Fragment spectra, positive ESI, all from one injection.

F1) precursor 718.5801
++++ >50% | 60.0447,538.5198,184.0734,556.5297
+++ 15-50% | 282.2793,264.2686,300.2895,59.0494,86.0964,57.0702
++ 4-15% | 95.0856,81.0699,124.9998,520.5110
Fragments with one fitting formula: 95.0856 C7H11+, 86.0964 C5H12N+, 81.0699 C6H9+, 60.0447 C2H6NO+, 59.0494 C3H7O+, 57.0702 C4H9+. No confident formula. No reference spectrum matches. Eluted at 3.8 min.

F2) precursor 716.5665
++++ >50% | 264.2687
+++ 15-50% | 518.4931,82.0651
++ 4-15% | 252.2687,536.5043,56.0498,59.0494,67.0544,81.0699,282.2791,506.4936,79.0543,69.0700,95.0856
Probably HexCer 34:1;O3, C40H77NO9, as [M+H]+. Eluted at 3.8 min.
Peak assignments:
536.5043: C34H66NO3+
518.4931: C34H64NO2+
506.4936: C33H64NO2+
282.2791: C18H36NO+
264.2687: C18H34N+
252.2687: C17H34N+
95.0856: C7H11+
82.0651: C5H8N+
81.0699: C6H9+
79.0543: C6H7+
69.0700: C5H9+
67.0544: C5H7+
59.0494: C3H7O+
56.0498: C3H6N+

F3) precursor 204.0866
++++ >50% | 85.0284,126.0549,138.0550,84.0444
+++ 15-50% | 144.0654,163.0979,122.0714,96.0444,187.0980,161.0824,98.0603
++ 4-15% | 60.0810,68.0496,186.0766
[M+H-H2O]+ of C8H15NO6; best candidate, uncertain: N-acetylglucosamine, CC(=O)NC1C(O)OC(CO)C(O)C1O. Class: Organooxygen compounds. Eluted at 3.8 min.
Chance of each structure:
N-acetylglucosamine, CC(=O)NC1C(O)OC(CO)C(O)C1O as [M+H-H2O]+, p=0.55
N-Acetyl-glucopyranosylamine, CC(=O)NC1OC(CO)C(O)C(O)C1O as [M+H-H2O]+, p=0.09
CC1=NC2C(O1)OC(CO)C(O)C2O as [M+H]+, p=0.03
other, p=0.33
Peak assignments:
186.0766: C8H12NO4+ (H2O lost)
144.0654: C6H10NO3+ (C2H4O2 lost)
138.0550: C7H8NO2+ (CH6O3 lost)
126.0549: C6H8NO2+ (C2H6O3 lost)
98.0603: C5H8NO+
96.0444: C5H6NO+
85.0284: C4H5O2+
84.0444: C4H6NO+
68.0496: C4H6N+
60.0810: C3H10N+

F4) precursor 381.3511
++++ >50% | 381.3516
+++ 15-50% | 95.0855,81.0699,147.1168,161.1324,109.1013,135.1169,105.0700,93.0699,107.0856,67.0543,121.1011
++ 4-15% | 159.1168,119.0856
Ion C28H45+, likely [M+H-H2O]+ of C28H46O; structure open. Class: Steroids and steroid derivatives. Eluted at 3.9 min.
Chance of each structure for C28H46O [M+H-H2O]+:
24-Methylenecholesterol, C=C(CCC(C)C1CCC2C3CC=C4CC(O)CCC4(C)C3CCC12C)C(C)C, p=0.12
other, p=0.88
Peak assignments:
381.3516: precursor
161.1324: C12H17+
159.1168: C12H15+
147.1168: C11H15+
135.1169: C10H15+
121.1011: C9H13+
119.0856: C9H11+
109.1013: C8H13+
107.0856: C8H11+
105.0700: C8H9+
95.0855: C7H11+
93.0699: C7H9+
81.0699: C6H9+
67.0543: C5H7+

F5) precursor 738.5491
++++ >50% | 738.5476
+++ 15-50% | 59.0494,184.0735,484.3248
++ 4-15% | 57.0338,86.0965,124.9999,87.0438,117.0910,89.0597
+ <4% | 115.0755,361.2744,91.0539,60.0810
Fragments with one fitting formula: 117.0910 C6H13O2+, 115.0755 C6H11O2+, 91.0539 C7H7+, 89.0597 C4H9O2+, 87.0438 C4H7O2+, 86.0965 C5H12N+, 59.0494 C3H7O+, 57.0338 C3H5O+. Tentative formulas, best first: C40H77NNaO9+ (100% of fragment height). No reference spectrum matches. Eluted at 3.9 min.

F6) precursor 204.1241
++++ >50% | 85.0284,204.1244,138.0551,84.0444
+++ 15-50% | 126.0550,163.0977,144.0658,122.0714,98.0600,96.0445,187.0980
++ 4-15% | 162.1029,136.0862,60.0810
Composition C10H14N5+; not identified further. Another ion of the same compound would help confirm this. Eluted at 3.8 min.

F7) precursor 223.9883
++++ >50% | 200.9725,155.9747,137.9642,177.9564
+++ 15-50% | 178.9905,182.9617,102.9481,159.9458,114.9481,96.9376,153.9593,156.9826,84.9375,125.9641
Reads as inorganic or metal-containing ion. A better scan would help confirm this. Eluted at 3.9 min.

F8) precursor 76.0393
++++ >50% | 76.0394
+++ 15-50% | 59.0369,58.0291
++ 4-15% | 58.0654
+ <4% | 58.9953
Ion C2H6NO2+, likely [M+H]+ of C2H5NO2; structure open. Eluted at 3.9 min.
Chance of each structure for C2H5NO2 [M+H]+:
aci-nitroethane, CC=[N+]([O-])O, p=0.22
Acetohydroxamic acid, CC(=O)NO, p=0.11
N-hydroxy-N-methylformamide, CN(O)C=O, p=0.04
N-methoxymethanimine oxide, C=[N+]([O-])OC, p=0.03
other, p=0.60
Peak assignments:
76.0394: precursor
58.0291: C2H4NO+ (H2O lost)

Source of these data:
Organism or sample type: Mus musculus
MS platform: Q Exactive
Material: small intestine tissue
Time: 12 days post infection
Distance from anus: 15 cm
Method: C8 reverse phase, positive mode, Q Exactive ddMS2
Health: healthy
Setting: ileum
Treatment: uninfected control
Dataset: Mice GIMap Small-Intestine Positive
MassIVE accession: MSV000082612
